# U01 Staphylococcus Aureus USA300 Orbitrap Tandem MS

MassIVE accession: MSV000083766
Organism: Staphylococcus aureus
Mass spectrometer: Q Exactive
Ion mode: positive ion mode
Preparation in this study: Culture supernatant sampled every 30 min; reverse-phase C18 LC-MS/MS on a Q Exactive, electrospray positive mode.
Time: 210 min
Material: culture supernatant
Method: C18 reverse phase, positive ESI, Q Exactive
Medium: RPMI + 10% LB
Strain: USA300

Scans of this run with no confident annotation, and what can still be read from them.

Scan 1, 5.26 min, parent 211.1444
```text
[70.065,44] <C4H8N+>
[74.024,16] <C2H4NO2+>
[86.096,8] <C5H12N+>
[88.953,8]
[89.060,14]
[98.975,8]
[113.964,9]
[128.951,16]
[130.087,27] <C6H12NO2+>
[134.997,8]
[158.013,7]
[159.065,20]
[166.123,7] <C10H16NO+>
[169.978,7]
[170.047,6]
[170.096,6]
[170.985,7]
[171.006,6]
[171.113,18] <C8H15N2O2+>
[171.149,15]
[183.150,16] <C10H19N2O+>
[211.144,100] <precursor>
```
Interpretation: Composition C11H19N2O2+; not identified further. A better scan would help confirm this. Confidence 0.92.

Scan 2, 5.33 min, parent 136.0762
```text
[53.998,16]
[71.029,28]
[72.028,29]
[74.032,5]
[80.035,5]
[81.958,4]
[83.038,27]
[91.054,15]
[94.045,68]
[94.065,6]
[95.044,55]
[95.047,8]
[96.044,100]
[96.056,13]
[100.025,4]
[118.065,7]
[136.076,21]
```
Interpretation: Composition C8H10NO+; not identified further.

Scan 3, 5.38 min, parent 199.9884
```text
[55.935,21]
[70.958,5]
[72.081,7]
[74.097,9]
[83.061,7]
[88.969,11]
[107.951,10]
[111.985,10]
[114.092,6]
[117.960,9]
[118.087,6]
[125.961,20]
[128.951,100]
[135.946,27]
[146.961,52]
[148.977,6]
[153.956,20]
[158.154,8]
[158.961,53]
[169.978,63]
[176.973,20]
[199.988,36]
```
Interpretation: Likely inorganic or metal-containing ion. Confidence 0.80.
